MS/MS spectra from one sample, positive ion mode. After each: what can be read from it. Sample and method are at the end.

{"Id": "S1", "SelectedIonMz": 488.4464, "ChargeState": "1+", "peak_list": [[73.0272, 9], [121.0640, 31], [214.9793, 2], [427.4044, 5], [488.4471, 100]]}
Ion formula probably C32H58NO2+. Retention 7.3 min.
Peak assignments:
73.0272 C3H5O2+
121.0640 C8H9O+
488.4471 precursor

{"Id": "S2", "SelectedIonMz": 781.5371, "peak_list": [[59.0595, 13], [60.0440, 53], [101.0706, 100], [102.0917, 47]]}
Fragments with one fitting formula: 102.0917 C5H12NO+, 101.0706 C4H9N2O+, 60.0440 C2H6NO+, 59.0595 C2H7N2+. No formula scored well. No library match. Retention 7.1 min.

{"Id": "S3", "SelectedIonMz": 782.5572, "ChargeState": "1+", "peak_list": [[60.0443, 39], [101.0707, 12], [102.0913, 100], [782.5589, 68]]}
Fragments with one fitting formula: 101.0707 C4H9N2O+, 60.0443 C2H6NO+. No formula scored well. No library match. Retention 7.1 min.

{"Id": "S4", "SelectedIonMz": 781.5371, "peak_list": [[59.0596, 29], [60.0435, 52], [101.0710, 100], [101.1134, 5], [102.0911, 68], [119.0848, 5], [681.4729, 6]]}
Fragments with one fitting formula: 101.0710 C4H9N2O+, 60.0435 C2H6NO+, 59.0596 C2H7N2+. No formula scored well. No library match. Retention 7.1 min.

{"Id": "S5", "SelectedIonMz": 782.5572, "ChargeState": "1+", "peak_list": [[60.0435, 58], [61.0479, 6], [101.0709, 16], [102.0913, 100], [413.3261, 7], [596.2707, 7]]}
Fragments with one fitting formula: 101.0709 C4H9N2O+, 60.0435 C2H6NO+. No formula scored well. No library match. Retention 7.0 min.

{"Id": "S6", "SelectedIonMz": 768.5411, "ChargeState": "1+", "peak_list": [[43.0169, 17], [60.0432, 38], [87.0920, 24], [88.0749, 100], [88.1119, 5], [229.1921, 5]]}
Fragments with one fitting formula: 88.1119 C5H14N+, 88.0749 C4H10NO+, 87.0920 C4H11N2+, 60.0432 C2H6NO+, 43.0169 C2H3O+. No formula scored well. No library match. Retention 7.2 min.

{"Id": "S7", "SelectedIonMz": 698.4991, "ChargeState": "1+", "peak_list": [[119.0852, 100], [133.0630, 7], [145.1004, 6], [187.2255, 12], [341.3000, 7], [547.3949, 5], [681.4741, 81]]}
Ion formula probably C42H68NO7+. Retention 7.1 min.
Candidates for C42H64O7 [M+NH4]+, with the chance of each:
CCCCCCCCCCCCCCCCCC(=O)OCC(O)C1OC(c2ccc(C)c(C)c2)OC2COC(c3ccc(C)c(C)c3)OC21, p=0.33
something else, p=0.67
Peak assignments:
119.0852 C9H11+
145.1004 C11H13+
547.3949 C33H55O6+
681.4741 C42H65O7+

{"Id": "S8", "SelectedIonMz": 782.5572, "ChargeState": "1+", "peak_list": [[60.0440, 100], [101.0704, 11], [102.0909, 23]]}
Fragments with one fitting formula: 101.0704 C4H9N2O+, 60.0440 C2H6NO+. No formula scored well. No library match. Retention 7.1 min.

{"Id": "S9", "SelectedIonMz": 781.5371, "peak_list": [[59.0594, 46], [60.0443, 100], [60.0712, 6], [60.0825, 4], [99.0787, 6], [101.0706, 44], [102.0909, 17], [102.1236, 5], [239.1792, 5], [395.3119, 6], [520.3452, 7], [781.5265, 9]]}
Fragments with one fitting formula: 101.0706 C4H9N2O+, 60.0443 C2H6NO+, 59.0594 C2H7N2+. No formula scored well. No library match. Retention 7.2 min.

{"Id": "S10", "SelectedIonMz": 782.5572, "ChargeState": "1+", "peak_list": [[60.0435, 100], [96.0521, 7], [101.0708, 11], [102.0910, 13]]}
Fragments with one fitting formula: 101.0708 C4H9N2O+, 60.0435 C2H6NO+. No formula scored well. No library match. Retention 7.2 min.

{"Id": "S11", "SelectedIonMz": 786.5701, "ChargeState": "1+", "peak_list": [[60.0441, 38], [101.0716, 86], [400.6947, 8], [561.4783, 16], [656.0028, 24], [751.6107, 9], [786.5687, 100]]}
Fragments with one fitting formula: 101.0716 C4H9N2O+, 60.0441 C2H6NO+. No formula scored well. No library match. Retention 7.4 min.

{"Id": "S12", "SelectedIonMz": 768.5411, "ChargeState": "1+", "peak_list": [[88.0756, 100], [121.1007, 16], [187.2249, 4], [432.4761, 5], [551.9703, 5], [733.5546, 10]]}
Fragments with one fitting formula: 121.1007 C9H13+, 88.0756 C4H10NO+. No formula scored well. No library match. Retention 7.2 min.

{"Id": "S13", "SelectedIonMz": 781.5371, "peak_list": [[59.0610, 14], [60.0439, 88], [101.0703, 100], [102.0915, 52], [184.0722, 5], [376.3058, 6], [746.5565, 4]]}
Fragments with one fitting formula: 101.0703 C4H9N2O+, 60.0439 C2H6NO+, 59.0610 C2H7N2+. No formula scored well. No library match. Retention 7.2 min.

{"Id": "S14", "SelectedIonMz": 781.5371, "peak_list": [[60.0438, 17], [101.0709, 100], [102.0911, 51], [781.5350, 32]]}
Fragments with one fitting formula: 101.0709 C4H9N2O+, 60.0438 C2H6NO+. No formula scored well. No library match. Retention 7.2 min.

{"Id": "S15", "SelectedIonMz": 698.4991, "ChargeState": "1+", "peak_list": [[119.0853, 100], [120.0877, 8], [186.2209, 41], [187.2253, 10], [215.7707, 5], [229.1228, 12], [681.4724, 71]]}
Ion formula probably C42H68NO7+. Retention 7.1 min.
Peak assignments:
119.0853 C9H11+
186.2209 C12H28N+
229.1228 C15H17O2+
681.4724 C42H65O7+

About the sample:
Sample origin: Thapsia garganica
Preparation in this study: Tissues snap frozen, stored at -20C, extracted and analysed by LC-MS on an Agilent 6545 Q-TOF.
Data set: Thapsia Chemical Defense
Keywords: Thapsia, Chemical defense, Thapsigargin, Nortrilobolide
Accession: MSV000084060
